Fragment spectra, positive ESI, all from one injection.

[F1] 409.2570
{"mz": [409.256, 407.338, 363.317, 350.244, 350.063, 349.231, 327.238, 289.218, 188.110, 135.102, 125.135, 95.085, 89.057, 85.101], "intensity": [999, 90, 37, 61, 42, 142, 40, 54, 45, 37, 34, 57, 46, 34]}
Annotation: Ion formula probably C21H38NaO6+. A better scan would help confirm this. RT 404 s.

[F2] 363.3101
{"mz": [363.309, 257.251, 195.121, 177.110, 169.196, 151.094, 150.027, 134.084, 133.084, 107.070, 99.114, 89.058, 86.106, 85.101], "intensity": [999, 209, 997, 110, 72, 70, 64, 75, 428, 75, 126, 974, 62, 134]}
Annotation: Ion formula C20H43O5+; adduct and structure open. A better scan would help confirm this. RT 401 s.

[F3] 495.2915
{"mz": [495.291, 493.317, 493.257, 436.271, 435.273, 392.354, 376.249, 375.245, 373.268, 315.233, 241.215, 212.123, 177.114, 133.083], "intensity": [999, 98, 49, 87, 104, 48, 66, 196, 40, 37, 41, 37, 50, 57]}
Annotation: Ion formula probably C25H44NaO8+. A better scan would help confirm this. RT 402 s.

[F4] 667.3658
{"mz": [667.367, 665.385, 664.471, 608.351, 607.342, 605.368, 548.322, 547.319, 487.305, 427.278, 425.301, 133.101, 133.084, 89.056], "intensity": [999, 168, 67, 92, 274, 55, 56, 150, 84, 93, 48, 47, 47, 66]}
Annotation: Losses from the precursor: C2H4O2 to 607.342. By mass alone: 133.101 C10H13+. RT 402 s.

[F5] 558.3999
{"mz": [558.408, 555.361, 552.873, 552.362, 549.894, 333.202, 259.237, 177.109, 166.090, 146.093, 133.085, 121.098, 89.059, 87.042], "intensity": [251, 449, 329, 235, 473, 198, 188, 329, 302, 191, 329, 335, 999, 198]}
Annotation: Ion formula probably C30H56NO8+. Some main peaks are unassigned, so the spectrum may be mixed. RT 404 s.

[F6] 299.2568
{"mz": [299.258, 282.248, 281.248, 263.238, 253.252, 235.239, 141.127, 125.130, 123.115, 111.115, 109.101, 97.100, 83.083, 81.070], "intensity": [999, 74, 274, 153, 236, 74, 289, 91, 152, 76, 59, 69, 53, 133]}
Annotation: Ion formula C18H35O3+; adduct and structure open. A better scan would help confirm this. RT 401 s.

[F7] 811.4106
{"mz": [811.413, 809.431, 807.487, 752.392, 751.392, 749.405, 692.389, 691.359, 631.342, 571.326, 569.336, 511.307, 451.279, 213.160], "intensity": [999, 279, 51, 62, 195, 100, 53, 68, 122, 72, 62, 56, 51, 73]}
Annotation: Ion formula probably C41H63O16+. A better scan would help confirm this. RT 403 s.

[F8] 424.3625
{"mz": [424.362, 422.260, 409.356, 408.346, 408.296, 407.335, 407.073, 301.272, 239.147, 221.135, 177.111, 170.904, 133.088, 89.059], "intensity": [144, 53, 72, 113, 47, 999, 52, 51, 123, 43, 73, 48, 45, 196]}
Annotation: Tentatively Laureth-5, CCCCCCCCCCCCOCCOCCOCCOCCOCCO or a related isomer (C22H46O6, [M+NH4]+). Estimated probability 0.60. RT 403 s.
Assigned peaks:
- 239.147: C10H23O6+ (C12H27N lost)
- 407.335: C22H47O6+ (NH3 lost)
- 424.362: C22H50NO6+ precursor
Candidates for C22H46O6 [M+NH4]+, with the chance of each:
- Laureth-5, CCCCCCCCCCCCOCCOCCOCCOCCOCCO: 0.60
- CCCCCCCCOCCOCCOCCOCCOCCOCCCC: 0.06
- none of these: 0.34

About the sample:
Organism or sample type: Homo sapiens
Mass spectrometer: maXis impact HD
Material: stool (fecal swab)
Extract: 90% ethanol-water
Method: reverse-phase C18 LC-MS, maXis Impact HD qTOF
Project: American Gut Phase 1 - Metabolomics
